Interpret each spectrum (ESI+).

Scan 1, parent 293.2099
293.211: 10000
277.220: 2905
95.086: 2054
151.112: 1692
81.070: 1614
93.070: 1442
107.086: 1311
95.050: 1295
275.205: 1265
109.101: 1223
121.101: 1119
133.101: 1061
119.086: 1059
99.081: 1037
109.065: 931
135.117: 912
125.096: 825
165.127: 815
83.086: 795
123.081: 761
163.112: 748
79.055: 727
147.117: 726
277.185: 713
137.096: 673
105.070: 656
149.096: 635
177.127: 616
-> Main product ions: 151.112 C10H15O+, 95.086 C7H11+. Composition C18H29O3+; not identified further. Class: Fatty Acyls. (p = 1.00). Observed at 305 s.

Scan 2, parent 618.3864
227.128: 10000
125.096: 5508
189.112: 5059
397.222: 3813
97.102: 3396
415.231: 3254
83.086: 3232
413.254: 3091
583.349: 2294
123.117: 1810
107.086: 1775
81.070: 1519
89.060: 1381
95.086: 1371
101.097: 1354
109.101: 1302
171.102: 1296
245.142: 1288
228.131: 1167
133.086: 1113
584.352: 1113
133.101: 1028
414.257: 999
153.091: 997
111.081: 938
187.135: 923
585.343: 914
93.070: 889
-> Main product ions: 413.254 C22H37O7+, 397.222 C21H33O7+, 227.128 C12H19O4+, 189.112 C9H17O4+, 97.102 C7H13+, 83.086 C6H11+. Tentative composition C31H56NO11+. Observed at 306 s.

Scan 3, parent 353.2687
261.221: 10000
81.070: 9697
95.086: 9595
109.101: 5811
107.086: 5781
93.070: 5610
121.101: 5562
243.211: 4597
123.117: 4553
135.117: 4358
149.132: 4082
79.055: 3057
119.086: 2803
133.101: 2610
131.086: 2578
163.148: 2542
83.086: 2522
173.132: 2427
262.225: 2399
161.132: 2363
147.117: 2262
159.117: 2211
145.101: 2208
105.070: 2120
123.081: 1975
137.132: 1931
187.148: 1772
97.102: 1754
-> Main product ions: 261.221 C18H29O+, 109.101 C8H13+, 107.086 C8H11+, 95.086 C7H11+, 93.070 C7H9+, 81.070 C6H9+. A weak lead: MG 18:3, C21H36O4, [M+H]+. (p = 0.56). Observed at 306 s.

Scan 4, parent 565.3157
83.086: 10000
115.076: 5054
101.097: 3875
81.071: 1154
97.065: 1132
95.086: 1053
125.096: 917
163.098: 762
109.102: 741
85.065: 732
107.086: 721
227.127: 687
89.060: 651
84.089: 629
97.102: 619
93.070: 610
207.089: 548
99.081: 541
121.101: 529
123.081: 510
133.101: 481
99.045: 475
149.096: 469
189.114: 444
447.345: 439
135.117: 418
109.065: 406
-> Tentative composition C27H50O10P+. A better scan would help confirm this. (p = 0.67). Observed at 306 s.
Structure candidates for C27H49O10P [M+H]+, most likely first: CCCCCCCCCc1ccc(OCCOCCOCCOCCOCCOCCOP(=O)(O)O)cc1: 0.24 | CCCCCCCCCc1ccccc1OCCOCCOCCOCCOCCOCCOP(=O)(O)O: 0.07 | other: 0.69

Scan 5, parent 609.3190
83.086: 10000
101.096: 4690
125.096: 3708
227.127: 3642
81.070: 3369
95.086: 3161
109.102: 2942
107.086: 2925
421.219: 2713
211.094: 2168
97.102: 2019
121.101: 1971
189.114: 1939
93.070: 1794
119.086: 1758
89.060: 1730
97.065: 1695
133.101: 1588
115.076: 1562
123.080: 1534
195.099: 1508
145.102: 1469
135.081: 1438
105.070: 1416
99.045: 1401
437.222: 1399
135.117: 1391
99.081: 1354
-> Fragments with one fitting formula: 109.102 C8H13+, 101.096 C6H13O+, 95.086 C7H11+, 83.086 C6H11+, 81.070 C6H9+. Observed at 307 s.

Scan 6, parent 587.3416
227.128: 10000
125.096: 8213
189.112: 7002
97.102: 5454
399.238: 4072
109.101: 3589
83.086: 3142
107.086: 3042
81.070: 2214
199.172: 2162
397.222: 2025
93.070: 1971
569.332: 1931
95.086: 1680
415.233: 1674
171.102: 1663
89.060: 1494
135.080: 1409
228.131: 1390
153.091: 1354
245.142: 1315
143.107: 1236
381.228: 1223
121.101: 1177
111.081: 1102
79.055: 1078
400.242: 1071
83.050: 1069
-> Mass differences fit H2O to 569.332. Fragment formulas: 399.238 C21H35O7+, 227.128 C12H19O4+, 189.112 C9H17O4+, 97.102 C7H13+. Tentative composition C30H51O11+. (p = 0.62). Observed at 307 s.

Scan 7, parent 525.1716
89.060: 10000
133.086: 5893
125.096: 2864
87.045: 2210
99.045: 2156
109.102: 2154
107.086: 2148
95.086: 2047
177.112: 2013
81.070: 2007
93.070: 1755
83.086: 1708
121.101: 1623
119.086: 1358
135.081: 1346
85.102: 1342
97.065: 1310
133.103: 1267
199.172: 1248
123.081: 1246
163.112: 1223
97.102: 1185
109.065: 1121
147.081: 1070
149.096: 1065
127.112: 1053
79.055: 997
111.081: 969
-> Tentative composition C26H30NaO10+. Another ion of the same compound would help confirm this. (p = 0.55). Observed at 307 s.

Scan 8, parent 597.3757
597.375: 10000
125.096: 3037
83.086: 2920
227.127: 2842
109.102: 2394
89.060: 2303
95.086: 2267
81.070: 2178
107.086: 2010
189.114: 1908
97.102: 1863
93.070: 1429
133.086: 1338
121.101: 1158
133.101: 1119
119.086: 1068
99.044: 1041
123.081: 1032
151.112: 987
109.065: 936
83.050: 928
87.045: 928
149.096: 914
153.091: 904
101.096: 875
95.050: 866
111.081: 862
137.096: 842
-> Fragments with one fitting formula: 109.102 C8H13+, 95.086 C7H11+, 89.060 C4H9O2+, 83.086 C6H11+, 81.070 C6H9+. Candidate ion formulas, none certain: C29H58O10P+ (95% of fragment height); C34H54NaO7+ (95% of fragment height). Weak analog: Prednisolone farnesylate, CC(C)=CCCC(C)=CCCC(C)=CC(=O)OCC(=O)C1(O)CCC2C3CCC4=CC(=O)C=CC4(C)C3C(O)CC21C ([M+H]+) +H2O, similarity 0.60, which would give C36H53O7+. Observed at 308 s.

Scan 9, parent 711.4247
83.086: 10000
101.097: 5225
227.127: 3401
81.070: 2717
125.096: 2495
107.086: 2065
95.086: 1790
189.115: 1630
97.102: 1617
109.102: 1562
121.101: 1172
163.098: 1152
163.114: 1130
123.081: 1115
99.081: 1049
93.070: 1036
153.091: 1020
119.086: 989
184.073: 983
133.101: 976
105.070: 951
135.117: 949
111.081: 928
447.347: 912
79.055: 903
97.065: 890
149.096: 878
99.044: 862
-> Candidate ion formulas, none certain: C45H59O7+ (88% of fragment height). Top candidate: [M+H]+ of C45H58O7. If C45H59O7+: fragment formulas: 227.127 C12H19O4+, 101.097 C6H13O+, 83.086 C6H11+, 81.070 C6H9+. Observed at 308 s.

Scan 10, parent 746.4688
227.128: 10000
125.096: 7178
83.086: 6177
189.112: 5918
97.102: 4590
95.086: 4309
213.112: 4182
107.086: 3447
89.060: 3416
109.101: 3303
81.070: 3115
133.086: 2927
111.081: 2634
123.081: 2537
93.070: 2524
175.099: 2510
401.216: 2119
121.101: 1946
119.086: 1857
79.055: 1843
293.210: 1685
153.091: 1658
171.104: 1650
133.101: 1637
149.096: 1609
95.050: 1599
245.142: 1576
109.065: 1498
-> Fragments with one fitting formula: 107.086 C8H11+, 97.102 C7H13+, 95.086 C7H11+, 89.060 C4H9O2+, 83.086 C6H11+. Candidate ion formulas, none certain: C38H68NO13+ (96% of fragment height). Observed at 308 s.

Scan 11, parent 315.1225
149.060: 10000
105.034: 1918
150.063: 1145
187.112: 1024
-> Likely Diethylene glycol dibenzoate, O=C(OCCOCCOC(=O)c1ccccc1)c1ccccc1 or a close isomer (C18H18O5, [M+H]+). (p = 0.89). Observed at 309 s.
Structure candidates for C18H18O5 [M+H]+, most likely first: Diethylene glycol dibenzoate, O=C(OCCOCCOC(=O)c1ccccc1)c1ccccc1: 0.42 | other: 0.58

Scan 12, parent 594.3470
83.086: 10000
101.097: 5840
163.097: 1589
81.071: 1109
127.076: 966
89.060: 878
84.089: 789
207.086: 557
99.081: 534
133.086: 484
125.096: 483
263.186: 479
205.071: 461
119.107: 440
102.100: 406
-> Candidate ion formulas, none certain: C28H52NO12+ (89% of fragment height). Top candidate: [M+NH4]+ of C28H48O12. If C28H52NO12+: main product ions: 163.097 C7H15O4+, 127.076 C7H11O2+, 101.097 C6H13O+, 89.060 C4H9O2+, 83.086 C6H11+, 81.071 C6H9+. Observed at 309 s.

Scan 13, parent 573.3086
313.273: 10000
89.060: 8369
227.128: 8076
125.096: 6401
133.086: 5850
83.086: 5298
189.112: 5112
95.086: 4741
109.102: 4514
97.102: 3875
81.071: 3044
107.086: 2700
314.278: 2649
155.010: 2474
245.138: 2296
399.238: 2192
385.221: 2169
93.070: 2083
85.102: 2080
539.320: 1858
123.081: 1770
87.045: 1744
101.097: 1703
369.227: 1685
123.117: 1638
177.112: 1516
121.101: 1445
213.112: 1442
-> Fragments with one fitting formula: 133.086 C6H13O3+, 109.102 C8H13+, 95.086 C7H11+, 89.060 C4H9O2+, 83.086 C6H11+. Observed at 310 s.

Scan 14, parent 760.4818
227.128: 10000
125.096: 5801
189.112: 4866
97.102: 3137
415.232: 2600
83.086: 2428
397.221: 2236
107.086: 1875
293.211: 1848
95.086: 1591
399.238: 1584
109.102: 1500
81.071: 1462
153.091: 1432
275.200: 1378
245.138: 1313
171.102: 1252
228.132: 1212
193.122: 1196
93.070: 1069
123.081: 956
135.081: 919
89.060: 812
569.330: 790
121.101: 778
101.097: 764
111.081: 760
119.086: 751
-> Peaks explained: 227.128 C12H19O4+, 189.112 C9H17O4+. Ion C39H70NO13+, likely [M+NH4]+ of C39H66O13; structure open. (p = 0.87). Observed at 310 s.

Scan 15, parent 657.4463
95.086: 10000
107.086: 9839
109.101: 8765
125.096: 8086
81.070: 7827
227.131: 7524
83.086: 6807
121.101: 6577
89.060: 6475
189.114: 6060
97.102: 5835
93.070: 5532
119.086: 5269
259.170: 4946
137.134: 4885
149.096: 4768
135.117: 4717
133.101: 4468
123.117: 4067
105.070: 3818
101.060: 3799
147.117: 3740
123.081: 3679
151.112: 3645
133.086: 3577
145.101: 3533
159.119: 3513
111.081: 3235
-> Fragments with one fitting formula: 109.101 C8H13+, 107.086 C8H11+, 95.086 C7H11+, 83.086 C6H11+, 81.070 C6H9+. Observed at 311 s.

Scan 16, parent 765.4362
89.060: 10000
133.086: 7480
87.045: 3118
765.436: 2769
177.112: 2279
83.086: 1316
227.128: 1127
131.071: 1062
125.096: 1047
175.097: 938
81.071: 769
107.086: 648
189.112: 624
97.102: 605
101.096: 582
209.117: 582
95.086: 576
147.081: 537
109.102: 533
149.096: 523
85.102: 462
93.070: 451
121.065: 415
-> Ion C39H66NaO13+, likely [M+Na]+ of C39H66O13; structure open. A better scan would help confirm this. (p = 0.71). Observed at 311 s.

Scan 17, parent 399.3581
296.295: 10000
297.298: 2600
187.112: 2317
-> Main product ions: 296.295 C19H38NO+, 187.112 C13H15O+. Likely pendecamaine, CCCCCCCCCCCCCCCC(=O)NCCC[N+](C)(C)CC(=O)[O-] or a close isomer (C23H46N2O3, [M+H]+). Class: Carboxylic acids and derivatives. (p = 0.78). Observed at 312 s.
Structure candidates for C23H46N2O3 [M+H]+, most likely first: pendecamaine, CCCCCCCCCCCCCCCC(=O)NCCC[N+](C)(C)CC(=O)[O-]: 0.78 | other: 0.22

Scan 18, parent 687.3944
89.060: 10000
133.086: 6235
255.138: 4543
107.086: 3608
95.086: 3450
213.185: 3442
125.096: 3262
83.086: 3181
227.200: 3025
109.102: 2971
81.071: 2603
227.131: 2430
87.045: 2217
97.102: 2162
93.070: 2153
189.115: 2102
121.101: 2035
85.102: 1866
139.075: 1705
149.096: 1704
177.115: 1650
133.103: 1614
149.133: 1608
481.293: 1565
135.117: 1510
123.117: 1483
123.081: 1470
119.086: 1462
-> Candidate ion formulas, none certain: C35H59O13+ (91% of fragment height). Top candidate: [M+H]+ of C35H58O13. If C35H59O13+: peaks explained: 255.138 C17H19O2+, 133.086 C6H13O3+, 89.060 C4H9O2+. Observed at 312 s.

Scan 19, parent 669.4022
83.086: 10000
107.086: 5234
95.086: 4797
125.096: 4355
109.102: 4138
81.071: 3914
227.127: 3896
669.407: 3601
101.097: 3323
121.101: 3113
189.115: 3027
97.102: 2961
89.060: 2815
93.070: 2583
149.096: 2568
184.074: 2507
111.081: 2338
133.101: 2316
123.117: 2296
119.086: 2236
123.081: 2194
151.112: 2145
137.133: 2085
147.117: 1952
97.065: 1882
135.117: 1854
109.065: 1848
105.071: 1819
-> Fragments with one fitting formula: 109.102 C8H13+, 107.086 C8H11+, 95.086 C7H11+, 83.086 C6H11+, 81.071 C6H9+. Observed at 312 s.

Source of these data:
Listed for the study as a whole: Homo sapiens, environmental samples
MS platform: Orbitrap (Q-Exactive)
Study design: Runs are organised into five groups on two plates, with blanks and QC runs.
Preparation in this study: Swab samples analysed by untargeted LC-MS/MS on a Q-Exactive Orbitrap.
Material: swab
